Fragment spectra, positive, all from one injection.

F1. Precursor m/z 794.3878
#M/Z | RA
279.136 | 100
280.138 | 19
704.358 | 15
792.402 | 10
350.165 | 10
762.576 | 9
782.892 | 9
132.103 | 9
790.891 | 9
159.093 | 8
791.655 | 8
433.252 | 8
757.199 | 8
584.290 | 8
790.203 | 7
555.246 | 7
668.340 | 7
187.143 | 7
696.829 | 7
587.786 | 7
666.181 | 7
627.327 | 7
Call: By mass alone: 159.093 C10H11N2+, 132.103 C6H14NO2+. Retention 4.4 min.

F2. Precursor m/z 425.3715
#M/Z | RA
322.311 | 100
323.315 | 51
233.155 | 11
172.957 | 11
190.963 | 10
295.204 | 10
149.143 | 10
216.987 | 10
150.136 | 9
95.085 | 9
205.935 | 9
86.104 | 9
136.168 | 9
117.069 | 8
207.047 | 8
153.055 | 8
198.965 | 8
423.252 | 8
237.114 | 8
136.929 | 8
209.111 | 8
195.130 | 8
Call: Ion C25H49N2O3+, likely [M+H]+ of C25H48N2O3; structure open. A better scan would help confirm this. Retention 7.0 min.
Peaks:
- 153.055 C8H9O3+
- 233.155 C15H21O2+
- 322.311 C21H40NO+
Possible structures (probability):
- CCCCCCCCC=CCCCCCCCC(=O)NCCC[N+](C)(C)CC(=O)[O-] as [M+H]+ (0.29)
- CCCCCCCCC=CCCCCCCCC(=O)NCCC[N+](C)(C)CC(=O)O as [M]+ (0.09)
- something else (0.62)

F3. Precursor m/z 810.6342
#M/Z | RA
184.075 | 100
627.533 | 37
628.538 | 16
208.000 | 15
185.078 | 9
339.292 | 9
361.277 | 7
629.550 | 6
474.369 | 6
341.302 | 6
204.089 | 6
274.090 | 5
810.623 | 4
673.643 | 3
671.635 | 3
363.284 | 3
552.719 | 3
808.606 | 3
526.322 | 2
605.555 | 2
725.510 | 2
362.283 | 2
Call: Ion formula probably C47H89NO7P+. Retention 8.0 min.
Peaks:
- 184.075 C5H15NO4P+
- 339.292 C21H39O3+
- 361.277 C23H37O3+
- 629.550 C41H73O4+

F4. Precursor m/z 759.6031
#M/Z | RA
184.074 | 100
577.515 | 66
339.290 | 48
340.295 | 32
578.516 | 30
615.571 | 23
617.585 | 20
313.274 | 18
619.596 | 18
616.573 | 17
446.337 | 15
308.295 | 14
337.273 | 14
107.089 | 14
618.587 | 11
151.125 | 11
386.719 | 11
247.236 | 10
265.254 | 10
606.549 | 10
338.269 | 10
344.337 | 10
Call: Mass differences fit C2H8NO4P to 618.587. By mass alone: 151.125 C9H15N2+. Retention 8.1 min.

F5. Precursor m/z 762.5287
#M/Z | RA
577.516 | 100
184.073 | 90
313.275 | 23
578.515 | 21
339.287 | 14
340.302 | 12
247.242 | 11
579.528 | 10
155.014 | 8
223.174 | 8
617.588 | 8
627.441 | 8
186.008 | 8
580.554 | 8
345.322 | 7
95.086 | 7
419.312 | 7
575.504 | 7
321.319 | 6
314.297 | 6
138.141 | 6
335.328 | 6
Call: Ion C40H77NO10P+, likely [M+H]+ of C40H76NO10P; structure open. Class: Glycerophospholipids. Retention 8.3 min.
Peaks:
- 95.086 C7H11+
- 184.073 C9H12O4+•
- 313.275 C19H37O3+
- 340.302 C24H38N+
- 575.504 C37H67O4+
- 578.515 C36H68NO4+
- 627.441 C35H64O7P+

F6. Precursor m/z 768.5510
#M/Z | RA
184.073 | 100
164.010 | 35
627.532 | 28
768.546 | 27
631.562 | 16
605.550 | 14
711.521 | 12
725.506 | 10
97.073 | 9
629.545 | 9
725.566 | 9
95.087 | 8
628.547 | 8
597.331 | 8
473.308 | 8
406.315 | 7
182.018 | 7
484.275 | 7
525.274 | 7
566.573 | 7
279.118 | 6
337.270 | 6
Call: Ion formula probably C43H79NO8P+. Class: Glycerophospholipids. Retention 8.3 min.
Peaks:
- 184.073 C5H15NO4P+
- 279.118 C22H15+
- 406.315 C28H40NO+
- 473.308 C25H46O6P+
- 605.550 C39H73O4+
- 628.547 C37H75NO4P+
- 711.521 C40H74NO7P+•
- 725.506 C40H72NO8P+•

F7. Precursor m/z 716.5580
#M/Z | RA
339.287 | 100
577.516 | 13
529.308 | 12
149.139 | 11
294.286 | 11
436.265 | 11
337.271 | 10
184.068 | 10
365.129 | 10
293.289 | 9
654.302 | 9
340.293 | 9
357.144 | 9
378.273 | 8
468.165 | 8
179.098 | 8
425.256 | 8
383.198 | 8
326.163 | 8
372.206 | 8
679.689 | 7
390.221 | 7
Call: Ion formula probably C40H79NO7P+. A better scan would help confirm this. Retention 8.6 min.

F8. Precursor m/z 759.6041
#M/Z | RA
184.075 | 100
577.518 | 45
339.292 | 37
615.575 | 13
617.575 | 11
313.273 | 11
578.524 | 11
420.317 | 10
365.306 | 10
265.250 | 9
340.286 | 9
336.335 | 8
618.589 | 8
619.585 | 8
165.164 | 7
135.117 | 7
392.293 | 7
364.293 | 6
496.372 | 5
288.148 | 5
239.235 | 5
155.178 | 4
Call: By mass alone: 165.164 C12H21+, 135.117 C10H15+. Retention 8.7 min.

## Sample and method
Sample origin: Homo sapiens
MS platform: maXis
Extract: ethyl acetate and methanol
Method: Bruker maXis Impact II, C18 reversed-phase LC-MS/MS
Material: sputum
Clinical group: cystic fibrosis
Data set: Longitudinal CF Sputum Samples
